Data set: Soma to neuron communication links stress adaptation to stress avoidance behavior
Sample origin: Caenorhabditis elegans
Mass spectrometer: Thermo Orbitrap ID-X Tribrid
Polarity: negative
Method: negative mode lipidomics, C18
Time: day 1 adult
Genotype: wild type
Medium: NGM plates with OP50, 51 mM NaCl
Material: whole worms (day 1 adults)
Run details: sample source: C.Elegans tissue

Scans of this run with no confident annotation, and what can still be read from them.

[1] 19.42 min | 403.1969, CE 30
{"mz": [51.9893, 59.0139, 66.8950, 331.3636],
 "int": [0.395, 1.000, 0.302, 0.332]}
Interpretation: Tentative composition C19H31O9-. The spectrum may be mixed.

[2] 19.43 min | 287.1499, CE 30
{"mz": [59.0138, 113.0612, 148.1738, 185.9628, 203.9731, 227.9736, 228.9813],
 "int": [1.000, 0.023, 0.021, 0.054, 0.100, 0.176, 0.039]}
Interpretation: Tentative composition C14H23O6-. Estimated probability 0.57. The spectrum may be mixed.
Peak assignments: 59.0138: C2H3O2-

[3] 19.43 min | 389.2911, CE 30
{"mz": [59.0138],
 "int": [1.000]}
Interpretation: Composition C21H41O6-; not identified further. A better scan would help confirm this. Estimated probability 0.94. The spectrum may be mixed.
Peak assignments: 59.0138: C2H3O2-

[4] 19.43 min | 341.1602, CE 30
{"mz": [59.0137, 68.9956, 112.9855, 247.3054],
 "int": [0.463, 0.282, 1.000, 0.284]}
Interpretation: Tentative composition C17H25O7-. This ion alone may not settle the call. The spectrum may be mixed.

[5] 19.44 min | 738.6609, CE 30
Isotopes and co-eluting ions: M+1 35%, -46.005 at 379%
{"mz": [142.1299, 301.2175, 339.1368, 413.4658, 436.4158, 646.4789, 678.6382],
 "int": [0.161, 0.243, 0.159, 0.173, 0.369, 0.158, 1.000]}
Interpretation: Tentative composition C45H88NO6-.

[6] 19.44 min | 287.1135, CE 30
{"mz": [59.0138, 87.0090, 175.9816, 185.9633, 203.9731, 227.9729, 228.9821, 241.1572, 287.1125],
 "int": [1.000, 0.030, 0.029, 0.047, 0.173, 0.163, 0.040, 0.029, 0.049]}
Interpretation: Tentative composition C13H19O7-. Estimated probability 0.56. The spectrum may be mixed.
Peak assignments: 59.0138: C2H3O2-; 287.1125: precursor

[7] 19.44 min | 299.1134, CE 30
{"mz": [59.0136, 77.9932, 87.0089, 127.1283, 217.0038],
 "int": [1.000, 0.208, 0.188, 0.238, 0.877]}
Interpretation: Tentative composition C14H19O7-. The spectrum may be mixed.

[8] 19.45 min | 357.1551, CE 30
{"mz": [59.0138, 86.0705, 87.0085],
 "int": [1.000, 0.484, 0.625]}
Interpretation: Tentative composition C17H25O8-. Estimated probability 0.79. The spectrum may be mixed.
Peak assignments: 59.0138: C2H3O2-; 87.0085: C3H3O3-

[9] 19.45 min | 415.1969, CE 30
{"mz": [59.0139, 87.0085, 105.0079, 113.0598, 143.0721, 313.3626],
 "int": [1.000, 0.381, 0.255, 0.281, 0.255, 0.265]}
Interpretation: Composition C20H31O9-; not identified further. A better scan would help confirm this. Estimated probability 0.94. The spectrum may be mixed.
Peak assignments: 59.0139: C2H3O2-; 87.0085: C3H3O3-; 113.0598: C6H9O2-; 143.0721: C7H11O3-

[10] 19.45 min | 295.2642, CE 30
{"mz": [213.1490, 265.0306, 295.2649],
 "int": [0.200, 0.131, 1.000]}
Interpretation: Tentative composition C19H35O2-. May be an in-source fragment. The spectrum may be mixed.

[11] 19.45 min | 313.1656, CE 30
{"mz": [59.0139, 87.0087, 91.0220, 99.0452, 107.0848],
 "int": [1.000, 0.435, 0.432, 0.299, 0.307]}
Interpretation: Tentative composition C16H25O6-. This ion alone may not settle the call. Estimated probability 0.79. The spectrum may be mixed.
Peak assignments: 59.0139: C2H3O2-; 87.0087: C3H3O3-; 99.0452: C5H7O2-

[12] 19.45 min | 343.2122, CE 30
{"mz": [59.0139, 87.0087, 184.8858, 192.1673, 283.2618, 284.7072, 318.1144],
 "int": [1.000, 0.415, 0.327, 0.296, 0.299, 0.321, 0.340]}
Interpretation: Tentative composition C18H31O6-. A better scan would help confirm this. The spectrum may be mixed.

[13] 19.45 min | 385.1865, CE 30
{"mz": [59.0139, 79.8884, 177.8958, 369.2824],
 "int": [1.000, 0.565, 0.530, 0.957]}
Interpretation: Tentative composition C19H29O8-. A better scan would help confirm this. Much of the strong signal is not assigned to this ion. The spectrum may be mixed.

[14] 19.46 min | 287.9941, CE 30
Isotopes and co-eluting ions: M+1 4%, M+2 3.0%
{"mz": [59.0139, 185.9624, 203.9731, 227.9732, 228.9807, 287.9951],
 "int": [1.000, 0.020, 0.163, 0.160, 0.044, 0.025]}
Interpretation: Ranked ion formulas (unconfirmed): C8H8N3O5P2-, score 0.55. The first would be C8H9N3O5P2 as [M-H]-. If C8H8N3O5P2-: main product ions: 227.9732 C6H4N3O3P2-, 203.9731 C4H4N3O3P2-, 59.0139 C2H3O2-. Losses from the precursor: C2H4O2 to 227.9732.

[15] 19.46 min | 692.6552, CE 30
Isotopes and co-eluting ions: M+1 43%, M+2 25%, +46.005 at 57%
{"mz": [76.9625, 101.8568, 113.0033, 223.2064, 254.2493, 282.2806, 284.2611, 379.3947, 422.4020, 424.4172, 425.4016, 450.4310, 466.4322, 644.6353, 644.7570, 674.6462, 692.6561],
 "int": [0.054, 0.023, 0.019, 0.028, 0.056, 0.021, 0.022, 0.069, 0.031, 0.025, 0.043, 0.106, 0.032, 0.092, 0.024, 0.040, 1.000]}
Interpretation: C44H86NO4-; most likely C44H87NO4 as [M-H]-. No structure assigned. Class: Sphingolipids. Estimated probability 0.96.
Peak assignments: 223.2064: C15H27O-; 254.2493: C16H32NO-; 282.2806: C18H36NO-; 379.3947: C26H51O-; 450.4310: C29H56NO2-; 644.6353: C43H82NO2- (CH4O2 lost); 674.6462: C44H84NO3- (H2O lost); 692.6561: precursor

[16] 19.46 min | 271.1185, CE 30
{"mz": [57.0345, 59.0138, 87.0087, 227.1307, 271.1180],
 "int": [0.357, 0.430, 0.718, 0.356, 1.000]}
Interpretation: Tentative composition C13H19O6-. Estimated probability 0.80. The spectrum may be mixed.
Peak assignments: 57.0345: C3H5O-; 59.0138: C2H3O2-; 87.0087: C3H3O3- (C10H16O3 lost); 271.1180: precursor

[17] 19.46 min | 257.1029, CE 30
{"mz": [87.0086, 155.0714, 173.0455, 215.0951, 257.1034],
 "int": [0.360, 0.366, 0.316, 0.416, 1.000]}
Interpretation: Tentative composition C12H17O6-. Estimated probability 0.64. The spectrum may be mixed.
Peak assignments: 87.0086: C3H3O3- (C9H14O3 lost); 155.0714: C8H11O3- (C4H6O3 lost); 173.0455: C7H9O5- (C5H8O lost); 257.1034: precursor

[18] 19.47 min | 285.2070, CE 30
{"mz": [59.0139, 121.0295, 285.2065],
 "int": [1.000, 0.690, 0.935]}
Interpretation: Tentative composition C16H29O4-. Estimated probability 0.78. The spectrum may be mixed.
Peak assignments: 59.0139: C2H3O2-; 121.0295: C7H5O2- (C9H24O2 lost); 285.2065: precursor

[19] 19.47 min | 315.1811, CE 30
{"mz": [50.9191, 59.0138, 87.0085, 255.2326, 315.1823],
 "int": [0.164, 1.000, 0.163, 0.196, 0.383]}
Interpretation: Tentative composition C16H27O6-. Estimated probability 0.66. The spectrum may be mixed.
Peak assignments: 59.0138: C2H3O2-; 87.0085: C3H3O3-; 315.1823: precursor

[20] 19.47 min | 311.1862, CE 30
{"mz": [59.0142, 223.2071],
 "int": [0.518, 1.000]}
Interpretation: Tentative composition C17H27O5-. Estimated probability 0.77. The spectrum may be mixed.
Peak assignments: 59.0142: C2H3O2-; 223.2071: C15H27O- (C2O4 lost)

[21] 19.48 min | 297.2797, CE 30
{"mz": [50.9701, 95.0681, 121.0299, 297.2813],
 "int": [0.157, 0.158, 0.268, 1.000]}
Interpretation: Tentative composition C19H37O2-. The spectrum may be mixed.

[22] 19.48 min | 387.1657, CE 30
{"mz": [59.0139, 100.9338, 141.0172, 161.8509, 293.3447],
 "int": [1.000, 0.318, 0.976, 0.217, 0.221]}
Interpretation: Tentative composition C18H27O9-. Much of the strong signal is not assigned to this ion. The spectrum may be mixed.

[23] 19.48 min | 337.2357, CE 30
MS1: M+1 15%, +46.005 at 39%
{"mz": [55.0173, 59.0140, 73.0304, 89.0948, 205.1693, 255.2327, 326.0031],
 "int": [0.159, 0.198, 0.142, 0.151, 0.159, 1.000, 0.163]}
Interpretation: Tentative composition C18H34NaO4-. This ion alone may not settle the call. Estimated probability 0.85.
Peak assignments: 55.0173: CH4NaO-; 59.0140: C2H3O2-; 73.0304: C3H5O2-; 255.2327: C16H31O2- (C2H3NaO2 lost)

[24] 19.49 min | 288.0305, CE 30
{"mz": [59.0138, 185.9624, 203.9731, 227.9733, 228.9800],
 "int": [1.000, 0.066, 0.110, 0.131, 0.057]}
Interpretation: Ranked ion formulas (unconfirmed): C7H15NO7PS-, score 0.08. The spectrum may be mixed.

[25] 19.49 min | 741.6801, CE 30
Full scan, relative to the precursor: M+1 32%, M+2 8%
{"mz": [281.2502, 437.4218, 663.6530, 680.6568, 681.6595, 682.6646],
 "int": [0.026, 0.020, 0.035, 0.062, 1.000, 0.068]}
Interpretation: Tentative composition C45H90NO6-. What was isolated is the M+1 isotope of that ion.
